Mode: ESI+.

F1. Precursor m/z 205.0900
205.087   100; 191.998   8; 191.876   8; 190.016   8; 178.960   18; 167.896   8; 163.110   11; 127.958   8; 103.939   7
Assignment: Likely inorganic or metal-containing ion. This scan alone may not settle the call. Estimated probability 0.78. Retention 2.1 min.

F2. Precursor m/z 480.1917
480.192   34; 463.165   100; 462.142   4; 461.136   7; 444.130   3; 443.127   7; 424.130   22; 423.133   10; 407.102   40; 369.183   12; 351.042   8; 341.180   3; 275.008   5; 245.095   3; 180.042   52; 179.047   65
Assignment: Tentative formulas, best first: C24H31N3NaO4S+ (79% of fragment height). Precursor loses NH3 to 463.165, C4H8 to 424.130. Retention 4.4 min.

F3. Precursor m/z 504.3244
487.296   20 "C29H44O4P+"; 431.235   71 "C25H36O4P+"; 375.172   100 "C21H28O4P+"; 343.130   6; 319.111   6; 184.073   3
Assignment: Best ion formula, uncertain: C29H47NO4P+. Estimated probability 0.59. Retention 5.5 min.
Possible structures for C29H43O4P [M+NH4]+ (probability): CC(C)(C)c1cc2c(c(C(C)(C)C)c1)OP(=O)(O)Oc1c(cc(C(C)(C)C)cc1C(C)(C)C)C2 (47%) | not listed (53%)

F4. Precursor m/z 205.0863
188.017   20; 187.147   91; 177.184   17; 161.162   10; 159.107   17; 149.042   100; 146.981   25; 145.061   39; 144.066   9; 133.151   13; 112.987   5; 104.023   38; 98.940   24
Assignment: Unassigned. Retention 1.9 min.

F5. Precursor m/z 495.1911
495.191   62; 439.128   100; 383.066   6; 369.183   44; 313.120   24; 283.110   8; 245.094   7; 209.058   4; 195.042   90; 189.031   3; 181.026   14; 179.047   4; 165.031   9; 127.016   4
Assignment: Tentative formulas, best first: C21H37O9P2+ (100% of fragment height). The first would be C21H36O9P2 as [M+H]+. If C21H37O9P2+: assigned ions: 439.128 C17H29O9P2+, 383.066 C13H21O9P2+, 369.183 C19H30O5P+, 313.120 C15H22O5P+, 283.110 C14H20O4P+, 245.094 C11H18O4P+, 195.042 C6H12O5P+, 181.026 C5H10O5P+, 179.047 C6H12O4P+, 165.031 C5H10O4P+, 127.016 C2H8O4P+. Precursor loses C4H8 to 439.128. Retention 3.8 min.

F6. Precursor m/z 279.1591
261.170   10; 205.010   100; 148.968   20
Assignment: Composition C16H23O4+; not identified further. This scan alone may not settle the call. Much of the strong signal is not assigned to this ion. Retention 3.6 min.

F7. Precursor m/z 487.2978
431.235   15 "C25H36O4P+"; 375.172   100 "C21H28O4P+"; 371.163   4; 319.110   18 "C17H20O4P+"
Assignment: Tentatively CC(C)(C)c1cc2c(c(C(C)(C)C)c1)OP(=O)(O)Oc1c(cc(C(C)(C)C)cc1C(C)(C)C)C2 (C29H43O4P, [M+H]+). Estimated probability 0.52. Retention 5.5 min.
Possible structures for C29H43O4P [M+H]+ (probability): CC(C)(C)c1cc2c(c(C(C)(C)C)c1)OP(=O)(O)Oc1c(cc(C(C)(C)C)cc1C(C)(C)C)C2 (52%) | not listed (48%)

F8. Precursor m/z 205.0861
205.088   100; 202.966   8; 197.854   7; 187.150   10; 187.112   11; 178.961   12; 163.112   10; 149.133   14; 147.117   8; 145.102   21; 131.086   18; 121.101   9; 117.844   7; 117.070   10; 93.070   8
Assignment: Best ion formula, uncertain: C12H13O3+. This scan alone may not settle the call. Retention 5.1 min.

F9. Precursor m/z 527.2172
527.216   4 "C22H41O10P2+ precursor"; 401.209   91 "C20H34O6P+"; 301.156   3; 245.094   52 "C11H18O4P+"; 241.063   23 "C11H14O4P+"; 227.068   100 "C7H16O6P+"; 197.058   18 "C6H14O5P+"; 189.031   21 "C7H10O4P+"; 179.047   11 "C6H12O4P+"; 127.016   62 "C2H8O4P+"; 101.060   4
Assignment: Likely formula C22H40O10P2 ([M+H]+, ion C22H41O10P2+). Estimated probability 0.81. Retention 4.0 min.
Possible structures for C22H40O10P2 [M+H]+ (probability): COP(=O)(OC)OCC(CO)(CO)COP(=O)(OC)Oc1ccc(C(C)(C)C)cc1C(C)(C)C (in silico) (14%) | not listed (86%)

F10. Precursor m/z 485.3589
467.254   3; 385.225   19; 302.155   17; 185.115   3; 184.084   100 "C8H12N2O3+•"
Assignment: Likely formula C26H48N2O6 ([M+H]+, ion C26H49N2O6+). This scan alone may not settle the call. Estimated probability 0.83. Retention 3.5 min.
Possible structures for C26H48N2O6 [M+H]+ (probability): CC1(C)CC(OC(=O)CCC(=O)OC2CC(C)(C)N(CCO)C(C)(C)C2)CC(C)(C)N1CCO (40%) | CCON1C(C)(C)CC(OC(=O)CCC(=O)OC2CC(C)(C)N(OCC)C(C)(C)C2)CC1(C)C (4%) | not listed (56%)

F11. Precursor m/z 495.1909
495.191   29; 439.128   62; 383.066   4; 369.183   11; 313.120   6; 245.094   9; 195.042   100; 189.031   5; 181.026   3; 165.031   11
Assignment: Tentative formulas, best first: C21H37O9P2+ (100% of fragment height). The first would be C21H36O9P2 as [M+H]+. If C21H37O9P2+: fragments: 439.128 C17H29O9P2+, 383.066 C13H21O9P2+, 369.183 C19H30O5P+, 313.120 C15H22O5P+, 245.094 C11H18O4P+, 195.042 C6H12O5P+, 189.031 C7H10O4P+, 165.031 C5H10O4P+. Precursor loses C4H8 to 439.128. Retention 4.8 min.

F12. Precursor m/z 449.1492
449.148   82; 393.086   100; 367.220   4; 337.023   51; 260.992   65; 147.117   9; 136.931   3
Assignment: Tentative formulas, best first: C20H25N4O6S+ (66% of fragment height). Precursor loses C4H8 to 393.086. By mass alone: 147.117 C11H15+. Retention 5.2 min.

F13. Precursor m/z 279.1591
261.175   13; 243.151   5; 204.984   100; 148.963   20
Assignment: Composition C16H23O4+; not identified further. This scan alone may not settle the call. Much of the strong signal is not assigned to this ion. Retention 5.0 min.

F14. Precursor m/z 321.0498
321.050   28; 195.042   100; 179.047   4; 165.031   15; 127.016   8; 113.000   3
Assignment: Tentative formulas, best first: C8H19O9P2+ (100% of fragment height); C14H15ClNaO5+ (100% of fragment height). The first would be C8H18O9P2 as [M+H]+. If C8H19O9P2+: main product ions: 195.042 C6H12O5P+, 165.031 C5H10O4P+, 127.016 C2H8O4P+. Retention 2.4 min.

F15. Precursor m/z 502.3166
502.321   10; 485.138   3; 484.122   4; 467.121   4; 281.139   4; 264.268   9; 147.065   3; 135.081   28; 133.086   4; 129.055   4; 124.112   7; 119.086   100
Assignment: Tentative formulas, best first: C29H44NO6+ (70% of fragment height). If C29H44NO6+: main product ions: 264.268 C18H34N+, 135.081 C9H11O+, 129.055 C6H9O3+, 119.086 C9H11+. Retention 4.2 min.

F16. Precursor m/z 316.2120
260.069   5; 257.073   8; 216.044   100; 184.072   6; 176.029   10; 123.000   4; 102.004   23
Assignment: Composition C16H30NO5+; not identified further. This scan alone may not settle the call. Much of the strong signal is not assigned to this ion. Retention 3.2 min.

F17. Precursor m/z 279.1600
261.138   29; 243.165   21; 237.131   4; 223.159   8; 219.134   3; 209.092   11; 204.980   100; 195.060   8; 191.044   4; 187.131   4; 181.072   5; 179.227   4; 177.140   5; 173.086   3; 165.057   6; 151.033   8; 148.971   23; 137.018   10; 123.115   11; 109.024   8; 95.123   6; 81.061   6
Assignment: Composition C16H23O4+; not identified further. This scan alone may not settle the call. Much of the strong signal is not assigned to this ion. Retention 4.1 min.

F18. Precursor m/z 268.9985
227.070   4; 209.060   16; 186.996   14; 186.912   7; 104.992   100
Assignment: Best ion formula, uncertain: C10H7Cl2N4O+. This scan alone may not settle the call. Much of the strong signal is not assigned to this ion. Retention 2.9 min.

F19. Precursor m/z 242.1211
242.121   100 "C12H20NO2S+ precursor"; 214.089   1 "C10H16NO2S+"; 201.069   1; 196.079   1 "C10H14NOS+"; 106.065   2 "C7H8N+"
Assignment: Best ion formula, uncertain: C12H20NO2S+. Estimated probability 0.59. Retention 2.2 min.

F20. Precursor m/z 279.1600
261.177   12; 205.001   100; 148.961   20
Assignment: Best ion formula, uncertain: C16H23O4+. This scan alone may not settle the call. Much of the strong signal is not assigned to this ion. Retention 3.0 min.

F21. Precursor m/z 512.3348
512.334   37 "C24H51NO8P+ precursor"; 494.324   11 "C24H49NO7P+"; 184.073   100 "C5H15NO4P+"; 104.107   36 "C5H14NO+"
Assignment: A weak lead: LPC 16:0;O, C24H50NO8P, [M+H]+. Estimated probability 0.99. Retention 3.6 min.

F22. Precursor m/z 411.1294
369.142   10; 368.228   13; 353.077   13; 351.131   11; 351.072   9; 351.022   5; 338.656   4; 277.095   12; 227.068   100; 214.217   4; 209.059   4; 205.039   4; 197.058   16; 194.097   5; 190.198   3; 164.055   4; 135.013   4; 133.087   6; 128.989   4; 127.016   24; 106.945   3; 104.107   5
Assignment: By mass alone: 133.087 C6H13O3+, 104.107 C5H14NO+. Retention 2.5 min.

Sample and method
Source: Homo sapiens
Acquired on: LTQ Velos ETD
Clinical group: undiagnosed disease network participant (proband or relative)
Method: LC-MS/MS lipidomics positive mode
Material: blood plasma
Project: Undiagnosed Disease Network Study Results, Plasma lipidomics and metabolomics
